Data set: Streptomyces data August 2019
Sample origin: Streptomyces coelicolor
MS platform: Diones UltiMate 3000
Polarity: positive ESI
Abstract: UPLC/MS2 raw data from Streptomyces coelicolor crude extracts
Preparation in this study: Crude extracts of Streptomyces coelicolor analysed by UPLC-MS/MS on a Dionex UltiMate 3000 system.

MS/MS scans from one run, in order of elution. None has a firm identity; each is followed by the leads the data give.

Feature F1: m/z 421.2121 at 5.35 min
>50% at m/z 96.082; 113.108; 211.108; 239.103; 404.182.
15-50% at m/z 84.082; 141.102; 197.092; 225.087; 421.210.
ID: Possibly a dimer of the ion at 211.108. Low-mass fragments fit 113.108 C6H13N2+, 96.082 C6H10N+, 84.082 C5H10N+.

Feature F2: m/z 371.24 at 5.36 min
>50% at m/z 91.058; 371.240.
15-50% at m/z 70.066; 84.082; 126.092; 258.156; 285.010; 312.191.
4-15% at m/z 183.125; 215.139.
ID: Low-mass fragments fit 84.082 C5H10N+, 70.066 C4H8N+.

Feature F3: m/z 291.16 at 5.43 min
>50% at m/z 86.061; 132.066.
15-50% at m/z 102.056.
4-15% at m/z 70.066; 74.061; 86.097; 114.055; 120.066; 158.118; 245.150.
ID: Low-mass fragments fit 102.056 C4H8NO2+, 86.097 C5H12N+, 86.061 C4H8NO+, 74.061 C3H8NO+, 70.066 C4H8N+.
